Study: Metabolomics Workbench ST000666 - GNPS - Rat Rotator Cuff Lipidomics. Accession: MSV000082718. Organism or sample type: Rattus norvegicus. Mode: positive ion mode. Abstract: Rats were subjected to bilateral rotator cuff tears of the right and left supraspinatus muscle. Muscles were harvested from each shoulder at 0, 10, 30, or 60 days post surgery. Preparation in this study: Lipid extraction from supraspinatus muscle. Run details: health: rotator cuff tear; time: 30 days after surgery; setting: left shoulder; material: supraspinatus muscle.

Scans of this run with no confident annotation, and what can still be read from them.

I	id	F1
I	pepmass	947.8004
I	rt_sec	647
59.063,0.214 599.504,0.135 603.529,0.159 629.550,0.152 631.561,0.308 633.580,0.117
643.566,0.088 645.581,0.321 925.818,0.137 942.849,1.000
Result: Ion formula probably C60H108NaO6+. This ion alone may not settle the call.

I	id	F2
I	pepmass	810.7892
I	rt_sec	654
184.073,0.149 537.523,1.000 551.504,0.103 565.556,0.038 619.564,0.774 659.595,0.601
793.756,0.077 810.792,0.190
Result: Ion C51H104NO5+, likely [M+NH4]+ of C51H100O5; structure open.

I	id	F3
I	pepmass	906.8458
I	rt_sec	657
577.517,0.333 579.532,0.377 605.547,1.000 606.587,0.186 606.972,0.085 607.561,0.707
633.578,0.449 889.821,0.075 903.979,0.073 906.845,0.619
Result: Ion formula probably C57H110NO6+. The selected precursor is its M+2 isotope peak.

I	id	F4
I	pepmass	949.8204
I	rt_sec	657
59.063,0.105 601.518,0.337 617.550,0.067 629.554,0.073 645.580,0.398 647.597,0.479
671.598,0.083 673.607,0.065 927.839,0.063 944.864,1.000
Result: The ion is C60H110NaO6+. Likely class: Glycerolipids. This ion alone may not settle the call.
Peaks: m/z 673.607 C42H82NaO4+; m/z 629.554 C41H73O4+

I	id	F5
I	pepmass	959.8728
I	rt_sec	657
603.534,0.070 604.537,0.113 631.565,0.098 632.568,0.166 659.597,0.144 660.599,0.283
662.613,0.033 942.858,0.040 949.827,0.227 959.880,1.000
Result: Ion formula probably C60H115N2O6+. This ion alone may not settle the call.

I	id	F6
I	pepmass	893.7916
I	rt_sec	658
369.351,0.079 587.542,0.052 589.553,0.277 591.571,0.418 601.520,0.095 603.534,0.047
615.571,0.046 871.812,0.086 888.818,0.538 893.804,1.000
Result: Ion formula probably C57H106NaO5+.
Peaks: m/z 893.804 precursor; m/z 587.542 C39H71O3+

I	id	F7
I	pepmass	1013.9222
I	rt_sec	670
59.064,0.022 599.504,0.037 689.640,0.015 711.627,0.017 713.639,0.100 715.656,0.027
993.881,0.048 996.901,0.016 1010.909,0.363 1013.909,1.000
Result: Ion formula probably C64H121N2O6+. This ion alone may not settle the call.

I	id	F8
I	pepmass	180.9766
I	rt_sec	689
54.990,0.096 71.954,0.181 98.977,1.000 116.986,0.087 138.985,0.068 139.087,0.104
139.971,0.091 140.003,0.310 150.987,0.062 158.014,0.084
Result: Reads as inorganic or metal-containing ion.

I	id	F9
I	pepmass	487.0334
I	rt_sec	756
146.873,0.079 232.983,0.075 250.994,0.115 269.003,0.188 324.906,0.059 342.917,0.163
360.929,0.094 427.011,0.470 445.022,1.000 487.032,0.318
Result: Mass differences fit C2H2O to 445.022, C2H4O2 to 427.011.

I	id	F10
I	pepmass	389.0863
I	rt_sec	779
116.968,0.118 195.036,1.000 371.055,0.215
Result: [M+H]+ of C18H14F2N4O2S, probably CCOc1ccc2nc(NC(=O)c3ccc4nc(C(F)F)[nH]c4c3)sc2c1.
Structure candidates for C18H14F2N4O2S [M+H]+, most likely first: CCOc1ccc2nc(NC(=O)c3ccc4nc(C(F)F)[nH]c4c3)sc2c1, p=74%; not listed, p=26%
Peaks: m/z 371.055 C18H11F2N3O2S+•; m/z 116.968 C3FNOS+•

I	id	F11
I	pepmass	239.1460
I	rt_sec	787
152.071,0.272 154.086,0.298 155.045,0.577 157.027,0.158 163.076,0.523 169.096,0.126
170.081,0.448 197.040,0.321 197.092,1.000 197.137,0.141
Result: Unassigned.

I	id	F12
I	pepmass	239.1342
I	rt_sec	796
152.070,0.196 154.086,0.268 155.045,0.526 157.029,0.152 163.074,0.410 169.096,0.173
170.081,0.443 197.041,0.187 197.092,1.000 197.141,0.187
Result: Unassigned.

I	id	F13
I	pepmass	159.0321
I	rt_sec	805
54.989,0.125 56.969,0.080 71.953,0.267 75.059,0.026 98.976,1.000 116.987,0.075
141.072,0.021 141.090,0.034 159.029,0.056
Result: Reads as inorganic or metal-containing ion.

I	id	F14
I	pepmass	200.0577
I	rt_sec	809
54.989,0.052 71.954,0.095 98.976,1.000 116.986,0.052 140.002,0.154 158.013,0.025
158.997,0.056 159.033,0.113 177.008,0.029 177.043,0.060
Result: Likely calcium adduct ion: CaC7H14NO3+.

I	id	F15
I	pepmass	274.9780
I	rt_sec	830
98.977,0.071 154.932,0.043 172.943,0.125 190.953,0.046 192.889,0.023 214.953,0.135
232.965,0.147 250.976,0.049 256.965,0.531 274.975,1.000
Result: Reads as inorganic or metal-containing ion.
